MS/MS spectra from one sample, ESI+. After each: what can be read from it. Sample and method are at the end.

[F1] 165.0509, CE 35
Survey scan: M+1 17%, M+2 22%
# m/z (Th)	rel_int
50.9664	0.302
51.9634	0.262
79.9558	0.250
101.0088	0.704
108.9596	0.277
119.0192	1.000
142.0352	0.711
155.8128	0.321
Likely magnesium adduct ion: MgC6H9N2O2+. Elutes at 0.2 min.

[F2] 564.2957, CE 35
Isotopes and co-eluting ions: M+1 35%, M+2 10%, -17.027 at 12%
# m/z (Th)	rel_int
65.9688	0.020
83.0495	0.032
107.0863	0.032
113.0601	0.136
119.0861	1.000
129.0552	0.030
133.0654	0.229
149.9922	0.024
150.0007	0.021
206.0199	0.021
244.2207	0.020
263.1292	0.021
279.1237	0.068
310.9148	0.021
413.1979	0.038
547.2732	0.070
Tentative composition C33H42NO7+. Elutes at 1.1 min.
Assigned peaks: 547.2732: C33H39O7+ (loss of NH3); 279.1237: C15H19O5+; 133.0654: C9H9O+; 119.0861: C9H11+; 113.0601: C6H9O2+

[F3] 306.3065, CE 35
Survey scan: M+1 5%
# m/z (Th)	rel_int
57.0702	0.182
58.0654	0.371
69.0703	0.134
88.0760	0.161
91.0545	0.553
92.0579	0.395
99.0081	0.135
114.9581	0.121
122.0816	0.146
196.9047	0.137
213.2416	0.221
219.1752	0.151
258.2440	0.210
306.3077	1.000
Unassigned. Elutes at 1.8 min.

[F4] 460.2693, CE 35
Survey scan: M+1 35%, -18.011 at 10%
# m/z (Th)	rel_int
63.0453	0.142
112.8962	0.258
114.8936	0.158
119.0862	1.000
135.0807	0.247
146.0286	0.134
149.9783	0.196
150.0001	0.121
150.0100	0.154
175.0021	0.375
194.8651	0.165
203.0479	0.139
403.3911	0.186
Not annotated. Elutes at 2.6 min.

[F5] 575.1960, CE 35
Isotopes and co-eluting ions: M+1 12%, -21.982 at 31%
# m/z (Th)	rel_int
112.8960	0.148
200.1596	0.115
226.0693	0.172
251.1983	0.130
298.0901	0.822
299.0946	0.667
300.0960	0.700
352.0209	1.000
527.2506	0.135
No annotation. Elutes at 3.0 min.

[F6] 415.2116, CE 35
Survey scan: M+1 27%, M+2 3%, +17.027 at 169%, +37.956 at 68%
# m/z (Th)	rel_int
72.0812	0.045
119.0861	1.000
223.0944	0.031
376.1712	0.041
Tentative composition C24H31O6+. Elutes at 3.1 min.
Assigned peaks: 119.0861: C9H11+
Candidates, with the chance of each: Schizandrin, COc1cc2c(c(OC)c1OC)-c1c(cc(OC)c(OC)c1OC)CC(C)(O)C(C)C2 as [M+H-H2O]+: 30%; Dimethyldibenzylidene sorbitol, Cc1ccc(C2OC3COC(c4ccc(C)c(C)c4)OC3C(C(O)CO)O2)cc1C as [M+H]+: 4%; other: 66%

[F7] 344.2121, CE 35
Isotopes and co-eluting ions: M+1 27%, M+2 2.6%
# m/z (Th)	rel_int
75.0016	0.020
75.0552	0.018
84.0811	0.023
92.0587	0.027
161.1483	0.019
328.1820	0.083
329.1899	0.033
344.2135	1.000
Tentative composition C23H26N3+. Elutes at 3.2 min.
Assigned peaks: 344.2135: precursor; 329.1899: C22H23N3+•; 328.1820: C22H22N3+ (loss of CH4); 84.0811: C5H10N+
Candidates for C23H25N3 [M+H]+, with the chance of each: Methyl violet 2B free base, CN(C)c1ccc(C(=C2C=CC(=N)C=C2)c2ccc(N(C)C)cc2)cc1: 46%; other: 54%

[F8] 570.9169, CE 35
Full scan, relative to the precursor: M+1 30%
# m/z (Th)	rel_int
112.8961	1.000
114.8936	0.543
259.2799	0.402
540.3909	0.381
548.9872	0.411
Reads as inorganic or metal-containing ion. Elutes at 5.7 min.

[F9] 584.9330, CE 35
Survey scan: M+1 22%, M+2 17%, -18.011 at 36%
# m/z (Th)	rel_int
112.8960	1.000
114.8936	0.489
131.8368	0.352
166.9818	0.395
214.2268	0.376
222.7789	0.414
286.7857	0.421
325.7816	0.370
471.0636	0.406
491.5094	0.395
Reads as inorganic or metal-containing ion. Elutes at 5.8 min.

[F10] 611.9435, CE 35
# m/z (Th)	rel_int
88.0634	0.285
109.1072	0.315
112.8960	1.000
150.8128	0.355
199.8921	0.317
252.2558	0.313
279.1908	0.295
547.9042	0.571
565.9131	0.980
Reads as inorganic or metal-containing ion. The spectrum may be mixed. Elutes at 5.8 min.

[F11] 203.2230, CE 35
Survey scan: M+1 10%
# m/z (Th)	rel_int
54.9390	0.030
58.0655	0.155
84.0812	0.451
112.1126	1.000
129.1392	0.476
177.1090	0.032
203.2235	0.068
Spermine, NCCCNCCCCNCCCN; C10H26N4, [M+H]+. No standard was run. Class: Organonitrogen compounds. Elutes at 5.8 min.
Assigned peaks: 203.2235: precursor; 129.1392: C7H17N2+ (piece *CCCCNCCCN); 84.0812: C5H10N+; 58.0655: C3H8N+
Candidates for C10H26N4 [M+H]+, with the chance of each: Spermine, NCCCNCCCCNCCCN: 92%; other: 8%

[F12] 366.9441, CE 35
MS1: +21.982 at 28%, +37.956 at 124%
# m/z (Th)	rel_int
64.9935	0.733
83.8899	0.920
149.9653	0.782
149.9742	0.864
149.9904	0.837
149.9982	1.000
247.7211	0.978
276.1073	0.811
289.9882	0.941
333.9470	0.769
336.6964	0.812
Reads as inorganic or metal-containing ion. Elutes at 6.0 min.

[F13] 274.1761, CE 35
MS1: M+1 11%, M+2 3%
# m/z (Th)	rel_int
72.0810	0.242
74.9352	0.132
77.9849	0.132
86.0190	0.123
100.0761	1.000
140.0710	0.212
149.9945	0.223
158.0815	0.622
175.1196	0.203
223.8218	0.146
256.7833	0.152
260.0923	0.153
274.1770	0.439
Likely formula C12H23N3O4 ([M+H]+, ion C12H24N3O4+). This scan alone may not settle the call. Elutes at 6.4 min.
Assigned peaks: 274.1770: precursor; 158.0815: C7H12NO3+; 140.0710: C7H10NO2+; 100.0761: C5H10NO+; 72.0810: C4H10N+
Candidates for C12H23N3O4 [M+H]+, with the chance of each: CC(=O)NCCCNCCCNC(=O)CCC(=O)O (in silico): 18%; other: 82%

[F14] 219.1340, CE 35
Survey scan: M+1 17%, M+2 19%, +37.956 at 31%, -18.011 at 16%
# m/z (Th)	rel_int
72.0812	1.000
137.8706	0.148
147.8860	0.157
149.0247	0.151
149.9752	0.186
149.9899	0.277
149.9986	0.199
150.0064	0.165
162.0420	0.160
Tentative composition C9H19N2O4+. Some main peaks are unassigned, so the spectrum may be mixed. Elutes at 6.9 min.

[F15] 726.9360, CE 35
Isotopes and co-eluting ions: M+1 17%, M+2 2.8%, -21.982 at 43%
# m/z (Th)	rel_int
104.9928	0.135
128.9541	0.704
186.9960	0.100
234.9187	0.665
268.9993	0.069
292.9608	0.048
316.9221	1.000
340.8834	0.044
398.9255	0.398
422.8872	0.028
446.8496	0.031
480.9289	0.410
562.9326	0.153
Likely salt cluster ion: C14H24O18PNa6K2+. Elutes at 7.3 min.

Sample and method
Sample origin: Vibrio cholerae
Acquired on: Thermo Fusion Orbitrap
Strain: N16961 background
Method: hilic pos
Material: bacterial cells
Sample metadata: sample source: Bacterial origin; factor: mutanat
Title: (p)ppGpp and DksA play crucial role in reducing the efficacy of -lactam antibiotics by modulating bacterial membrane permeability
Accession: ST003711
